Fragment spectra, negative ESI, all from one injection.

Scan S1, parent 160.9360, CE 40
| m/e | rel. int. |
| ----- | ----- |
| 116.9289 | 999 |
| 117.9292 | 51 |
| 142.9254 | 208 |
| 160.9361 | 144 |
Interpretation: Likely inorganic or metal-containing ion. It comes off at 1004 s.

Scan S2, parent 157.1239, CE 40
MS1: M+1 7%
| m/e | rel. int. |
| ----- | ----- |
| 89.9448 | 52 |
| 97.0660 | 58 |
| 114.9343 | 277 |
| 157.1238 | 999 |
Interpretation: Ion C9H17O2-, likely [M-H]- of C9H18O2; structure open. It comes off at 1004 s.

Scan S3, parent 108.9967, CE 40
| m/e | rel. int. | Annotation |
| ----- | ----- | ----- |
| 76.9704 | 999 | CHO2S- loss of CH4O |
| 94.9809 | 209 | CH3O3S- loss of CH2 |
| 108.9964 | 303 | precursor |
Interpretation: Ion C2H5O3S-, likely [M-H]- of C2H6O3S; structure open. This scan alone may not settle the call. It comes off at 1005 s.
Candidates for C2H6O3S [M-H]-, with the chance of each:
C=S(=O)(O)OC, p=0.18
Methyl methanesulfonate, COS(C)(=O)=O, p=0.04
not listed, p=0.78

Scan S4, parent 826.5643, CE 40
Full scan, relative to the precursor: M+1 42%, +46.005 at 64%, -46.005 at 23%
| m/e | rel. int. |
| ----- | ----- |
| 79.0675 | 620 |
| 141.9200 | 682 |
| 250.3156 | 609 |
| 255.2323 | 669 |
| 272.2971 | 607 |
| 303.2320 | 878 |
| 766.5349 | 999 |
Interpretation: Tentative composition C45H81NO10P-. It comes off at 1005 s.

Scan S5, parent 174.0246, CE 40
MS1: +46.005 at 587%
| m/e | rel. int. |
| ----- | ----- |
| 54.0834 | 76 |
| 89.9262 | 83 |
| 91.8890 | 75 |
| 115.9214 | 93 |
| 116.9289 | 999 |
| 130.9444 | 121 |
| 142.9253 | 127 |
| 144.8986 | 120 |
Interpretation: Likely inorganic or metal-containing ion. It comes off at 1006 s.

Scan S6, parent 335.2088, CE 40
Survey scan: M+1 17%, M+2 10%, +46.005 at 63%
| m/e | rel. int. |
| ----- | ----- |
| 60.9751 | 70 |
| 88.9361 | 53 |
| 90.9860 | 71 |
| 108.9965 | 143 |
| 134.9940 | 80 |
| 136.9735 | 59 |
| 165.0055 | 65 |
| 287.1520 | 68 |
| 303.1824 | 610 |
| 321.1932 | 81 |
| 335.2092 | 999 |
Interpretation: Precursor loses CH4O to 303.1824. Candidate ion formulas, none certain: C16H31O7-, score 0.79. If right, neutral C16H32O7, [M-H]-. If C16H31O7-: fragments: 321.1932 C15H29O7-, 303.1824 C15H27O6-, 165.0055 C4H5O7-, 136.9735 C2HO7-, 134.9940 C3H3O6-. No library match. It comes off at 1006 s.

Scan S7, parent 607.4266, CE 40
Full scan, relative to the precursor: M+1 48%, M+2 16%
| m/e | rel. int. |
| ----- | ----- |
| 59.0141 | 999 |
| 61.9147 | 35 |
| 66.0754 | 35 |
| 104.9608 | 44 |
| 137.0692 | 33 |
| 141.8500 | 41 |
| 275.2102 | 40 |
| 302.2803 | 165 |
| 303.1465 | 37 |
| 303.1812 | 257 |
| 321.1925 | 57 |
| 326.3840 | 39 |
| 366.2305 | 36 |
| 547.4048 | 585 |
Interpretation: Precursor loses C2H4O2 to 547.4048. No formula scored well. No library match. It comes off at 1007 s.

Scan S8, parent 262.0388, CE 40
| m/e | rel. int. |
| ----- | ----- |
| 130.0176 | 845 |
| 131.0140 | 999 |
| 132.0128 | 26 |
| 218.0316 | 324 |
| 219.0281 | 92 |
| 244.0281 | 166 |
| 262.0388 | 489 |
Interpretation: Likely metal adduct ion. It comes off at 1008 s.

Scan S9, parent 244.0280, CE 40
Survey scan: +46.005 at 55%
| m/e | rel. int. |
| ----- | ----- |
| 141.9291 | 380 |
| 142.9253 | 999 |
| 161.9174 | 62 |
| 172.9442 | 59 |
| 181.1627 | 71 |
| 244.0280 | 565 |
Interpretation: Likely inorganic or metal-containing ion. It comes off at 1009 s.

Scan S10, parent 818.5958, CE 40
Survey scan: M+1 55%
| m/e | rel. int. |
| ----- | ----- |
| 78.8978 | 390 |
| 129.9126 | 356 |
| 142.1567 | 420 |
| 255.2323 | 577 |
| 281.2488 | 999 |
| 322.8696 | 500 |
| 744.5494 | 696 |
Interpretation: Ion C44H85NO10P-, likely [M+CH3COO]- of C42H82NO8P; structure open. It comes off at 1012 s.

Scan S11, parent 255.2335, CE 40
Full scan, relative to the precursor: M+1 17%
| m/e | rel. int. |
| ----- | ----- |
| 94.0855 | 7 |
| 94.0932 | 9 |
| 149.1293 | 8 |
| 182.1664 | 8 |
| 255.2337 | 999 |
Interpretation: Tentative composition C16H31O2-. Possibly formed in the source. It comes off at 1012 s.

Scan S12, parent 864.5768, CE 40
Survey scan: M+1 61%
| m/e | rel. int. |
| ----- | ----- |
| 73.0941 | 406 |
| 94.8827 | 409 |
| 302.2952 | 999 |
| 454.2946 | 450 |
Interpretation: The ion is C48H83NO10P-. This scan alone may not settle the call. It comes off at 1013 s.

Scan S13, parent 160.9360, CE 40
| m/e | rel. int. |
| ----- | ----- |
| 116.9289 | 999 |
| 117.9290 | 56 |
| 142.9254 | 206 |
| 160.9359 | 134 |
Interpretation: Likely inorganic or metal-containing ion. It comes off at 1014 s.

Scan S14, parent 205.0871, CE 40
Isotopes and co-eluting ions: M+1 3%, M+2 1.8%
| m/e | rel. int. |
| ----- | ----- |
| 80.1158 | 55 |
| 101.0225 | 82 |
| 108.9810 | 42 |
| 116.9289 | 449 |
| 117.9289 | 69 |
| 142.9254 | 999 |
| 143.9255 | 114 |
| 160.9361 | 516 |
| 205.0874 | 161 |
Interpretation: Likely inorganic or metal-containing ion. It comes off at 1015 s.

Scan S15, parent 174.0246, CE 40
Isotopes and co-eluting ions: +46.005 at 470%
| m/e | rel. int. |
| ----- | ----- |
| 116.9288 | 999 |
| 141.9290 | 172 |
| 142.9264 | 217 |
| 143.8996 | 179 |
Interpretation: Likely inorganic or metal-containing ion. It comes off at 1016 s.

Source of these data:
Species: Mus musculus
Acquired on: Thermo Q Exactive HF hybrid Orbitrap
Study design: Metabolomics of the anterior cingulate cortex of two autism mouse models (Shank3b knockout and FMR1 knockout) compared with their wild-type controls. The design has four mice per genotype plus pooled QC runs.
Sample metadata: material: anterior cingulate cortex; genotype: FMR1 knockout; chromatography: Reversed phase; Thermo Hypersil GOLD aQ (100 x 2.1mm,1.9um); sample source: Anterior Cingulate Cortex; treatment: KO
Project: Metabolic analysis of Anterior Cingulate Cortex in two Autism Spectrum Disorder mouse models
